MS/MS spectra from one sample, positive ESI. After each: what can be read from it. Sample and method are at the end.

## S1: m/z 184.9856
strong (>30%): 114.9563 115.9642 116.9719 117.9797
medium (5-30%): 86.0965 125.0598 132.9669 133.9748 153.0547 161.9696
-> Likely inorganic or metal-containing ion. It comes off at 8.6 min.

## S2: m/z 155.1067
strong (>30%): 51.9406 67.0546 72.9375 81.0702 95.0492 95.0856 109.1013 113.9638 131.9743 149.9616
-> Neutral losses: CH2O2 to 109.1013, C2H4O2 to 95.0856. C9H15O2+; most likely C9H14O2 as [M+H]+. No structure assigned. A better scan would help confirm this. It comes off at 8.5 min.

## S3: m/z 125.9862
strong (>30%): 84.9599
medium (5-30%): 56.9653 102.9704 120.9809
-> Reads as calcium adduct ion (CaC3H4NO2+). It comes off at 8.5 min.

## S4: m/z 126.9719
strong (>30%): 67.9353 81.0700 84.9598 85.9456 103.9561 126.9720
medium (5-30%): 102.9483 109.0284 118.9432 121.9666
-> Reads as chromium adduct ion (CrC2H5NO2+). It comes off at 8.5 min.

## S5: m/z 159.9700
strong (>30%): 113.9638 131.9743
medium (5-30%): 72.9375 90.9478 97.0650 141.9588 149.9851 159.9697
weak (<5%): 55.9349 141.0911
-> Likely inorganic or metal-containing ion. It comes off at 8.6 min.

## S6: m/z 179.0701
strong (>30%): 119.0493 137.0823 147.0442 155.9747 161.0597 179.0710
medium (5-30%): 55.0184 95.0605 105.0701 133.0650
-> Neutral losses: H2O to 161.0597, CH4O to 147.0442, CH2O2 to 133.0650, C2H4O2 to 119.0493. Composition C10H11O3+; not identified further. It comes off at 8.5 min.

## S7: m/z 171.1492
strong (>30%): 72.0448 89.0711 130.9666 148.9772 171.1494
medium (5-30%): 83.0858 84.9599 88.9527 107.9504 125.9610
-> Main product ions: 89.0711 C3H9N2O+, 83.0858 C6H11+, 72.0448 C3H6NO+. Ion formula probably C9H19N2O+. Much of the strong signal is not assigned to this ion. It comes off at 8.4 min.

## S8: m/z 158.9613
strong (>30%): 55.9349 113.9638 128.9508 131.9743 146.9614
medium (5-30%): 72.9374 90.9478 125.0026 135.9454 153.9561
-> Likely inorganic or metal-containing ion. It comes off at 8.4 min.

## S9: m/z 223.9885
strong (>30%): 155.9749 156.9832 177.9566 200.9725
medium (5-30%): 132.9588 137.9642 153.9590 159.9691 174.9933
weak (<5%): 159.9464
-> Likely inorganic or metal-containing ion. It comes off at 8.5 min.

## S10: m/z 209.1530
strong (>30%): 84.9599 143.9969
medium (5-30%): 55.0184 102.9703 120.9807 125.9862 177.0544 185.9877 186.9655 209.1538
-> Composition C13H21O2+; not identified further. A better scan would help confirm this. Much of the strong signal is not assigned to this ion. It comes off at 8.3 min.

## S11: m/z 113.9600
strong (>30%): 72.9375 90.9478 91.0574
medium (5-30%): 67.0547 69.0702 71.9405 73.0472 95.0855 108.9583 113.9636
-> Likely inorganic or metal-containing ion. A better scan would help confirm this. It comes off at 8.6 min.

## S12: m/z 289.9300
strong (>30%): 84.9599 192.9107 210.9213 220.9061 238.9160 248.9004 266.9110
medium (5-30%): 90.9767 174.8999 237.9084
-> Likely inorganic or metal-containing ion. It comes off at 8.3 min.

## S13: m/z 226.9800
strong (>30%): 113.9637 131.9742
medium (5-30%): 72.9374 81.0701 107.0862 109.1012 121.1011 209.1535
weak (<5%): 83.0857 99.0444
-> Reads as iron adduct ion (FeC8H10NOCl+). It comes off at 8.6 min.

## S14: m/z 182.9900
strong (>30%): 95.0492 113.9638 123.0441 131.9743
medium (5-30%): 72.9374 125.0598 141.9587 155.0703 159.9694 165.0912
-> Likely inorganic or metal-containing ion. A better scan would help confirm this. It comes off at 8.6 min.

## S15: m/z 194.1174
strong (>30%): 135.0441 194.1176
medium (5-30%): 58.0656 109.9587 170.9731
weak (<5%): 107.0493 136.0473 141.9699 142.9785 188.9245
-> Neutral losses: C3H9N to 135.0441. Composition C11H16NO2+; not identified further. A better scan would help confirm this. It comes off at 8.5 min.
Chance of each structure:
- 4-[2-(methylamino)propyl]benzoic acid, CNC(C)Cc1ccc(C(=O)O)cc1 as [M+H]+ 0.05
- 3,4-Methylenedioxy-N-methylamphetamine (MDMA), CNC(C)Cc1ccc2c(c1)OCO2 as [M+H]+ 0.05
- (4-carboxyphenyl)methyl-trimethylazanium, C[N+](C)(C)Cc1ccc(C(=O)O)cc1 as [M]+ 0.05
- not listed 0.85

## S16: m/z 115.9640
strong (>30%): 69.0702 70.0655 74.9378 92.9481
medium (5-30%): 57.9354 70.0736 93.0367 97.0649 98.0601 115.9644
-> No formula scored well. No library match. It comes off at 8.6 min.

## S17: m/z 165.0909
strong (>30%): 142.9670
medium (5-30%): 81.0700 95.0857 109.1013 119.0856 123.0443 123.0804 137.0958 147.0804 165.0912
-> Composition C10H13O2+; not identified further. Much of the strong signal is not assigned to this ion. It comes off at 8.6 min.

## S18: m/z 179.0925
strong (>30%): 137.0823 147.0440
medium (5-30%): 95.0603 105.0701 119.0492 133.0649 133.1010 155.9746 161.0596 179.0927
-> Neutral losses: C2H2O to 137.0823. C8H11N4O+; most likely C8H10N4O as [M+H]+. No structure assigned. A better scan would help confirm this. It comes off at 8.6 min.

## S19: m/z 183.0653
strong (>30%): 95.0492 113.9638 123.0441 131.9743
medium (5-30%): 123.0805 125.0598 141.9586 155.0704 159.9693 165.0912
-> Neutral losses: CO to 155.0704, C2H4O2 to 123.0441. Main product ions: 155.0704 C8H11O3+, 123.0441 C7H7O2+, 95.0492 C6H7O+. C9H11O4+; most likely C9H10O4 as [M+H]+. No structure assigned. Much of the strong signal is not assigned to this ion. It comes off at 8.5 min.

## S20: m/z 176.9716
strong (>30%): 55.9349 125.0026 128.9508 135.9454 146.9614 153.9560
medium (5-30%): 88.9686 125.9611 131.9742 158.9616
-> Likely inorganic or metal-containing ion. It comes off at 8.3 min.

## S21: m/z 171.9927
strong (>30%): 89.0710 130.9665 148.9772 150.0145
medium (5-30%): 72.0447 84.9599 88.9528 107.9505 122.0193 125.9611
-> Reads as iron adduct ion (FeC4H8N2O2+). A better scan would help confirm this. It comes off at 8.4 min.

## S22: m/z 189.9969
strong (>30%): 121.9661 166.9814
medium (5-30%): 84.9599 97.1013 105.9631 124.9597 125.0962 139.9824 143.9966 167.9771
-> Likely inorganic or metal-containing ion. It comes off at 8.4 min.

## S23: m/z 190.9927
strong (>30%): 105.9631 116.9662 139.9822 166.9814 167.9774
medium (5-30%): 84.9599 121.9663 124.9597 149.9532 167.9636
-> Likely inorganic or metal-containing ion. It comes off at 8.4 min.

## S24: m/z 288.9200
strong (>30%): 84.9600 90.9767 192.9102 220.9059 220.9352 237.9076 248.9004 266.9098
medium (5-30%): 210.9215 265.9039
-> Likely inorganic or metal-containing ion. It comes off at 8.5 min.

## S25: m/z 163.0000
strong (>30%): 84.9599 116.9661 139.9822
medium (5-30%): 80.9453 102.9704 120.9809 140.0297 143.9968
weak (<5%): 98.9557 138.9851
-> Likely inorganic or metal-containing ion. It comes off at 8.4 min.

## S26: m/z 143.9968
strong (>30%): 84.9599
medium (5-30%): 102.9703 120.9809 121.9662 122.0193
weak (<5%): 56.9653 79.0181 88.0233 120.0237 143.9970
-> Likely inorganic or metal-containing ion. It comes off at 8.5 min.

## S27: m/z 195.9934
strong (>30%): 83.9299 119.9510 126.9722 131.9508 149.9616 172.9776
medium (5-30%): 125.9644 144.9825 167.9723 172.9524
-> Likely inorganic or metal-containing ion. It comes off at 8.6 min.

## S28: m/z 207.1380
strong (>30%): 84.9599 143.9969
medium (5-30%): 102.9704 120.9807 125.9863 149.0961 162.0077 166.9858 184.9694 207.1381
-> Composition C13H19O2+; not identified further. A better scan would help confirm this. Much of the strong signal is not assigned to this ion. It comes off at 8.5 min.

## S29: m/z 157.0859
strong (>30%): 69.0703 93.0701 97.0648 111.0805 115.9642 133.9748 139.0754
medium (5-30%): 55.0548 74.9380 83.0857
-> Neutral losses: H2O to 139.0754, CH2O2 to 111.0805, C2H4O2 to 97.0648, CH2O2 + H2O to 93.0701. C8H13O3+; most likely C8H12O3 as [M+H]+. No structure assigned. A better scan would help confirm this. It comes off at 8.5 min.

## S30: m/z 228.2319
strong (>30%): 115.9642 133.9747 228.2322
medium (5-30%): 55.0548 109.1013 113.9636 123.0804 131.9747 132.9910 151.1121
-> Ion formula probably C14H30NO+. A better scan would help confirm this. Much of the strong signal is not assigned to this ion. It comes off at 8.6 min.

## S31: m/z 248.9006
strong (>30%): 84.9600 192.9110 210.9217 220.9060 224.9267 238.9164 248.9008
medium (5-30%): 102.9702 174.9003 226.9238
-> Likely inorganic or metal-containing ion. It comes off at 8.4 min.

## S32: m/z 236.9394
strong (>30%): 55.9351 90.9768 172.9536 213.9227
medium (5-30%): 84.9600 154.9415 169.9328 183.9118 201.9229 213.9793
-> Likely inorganic or metal-containing ion. It comes off at 8.5 min.

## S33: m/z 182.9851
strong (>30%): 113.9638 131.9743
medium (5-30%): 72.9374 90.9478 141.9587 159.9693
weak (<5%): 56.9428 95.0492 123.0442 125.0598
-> Likely inorganic or metal-containing ion. It comes off at 8.4 min.

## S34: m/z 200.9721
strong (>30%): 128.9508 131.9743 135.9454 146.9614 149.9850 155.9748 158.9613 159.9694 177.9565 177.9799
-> Reads as iron adduct ion (FeC5H7NO4+). A better scan would help confirm this. It comes off at 8.5 min.

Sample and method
Species: Homo sapiens
Acquired on: Q Exactive
Method: C18 positive ESI, Q Exactive
Extract: ethanol-water (9:1)
Material: oral cavity
Clinical group: healthy
Project: Amerindians UrbanizationGradient
Keywords: feces, urine, skin, urban
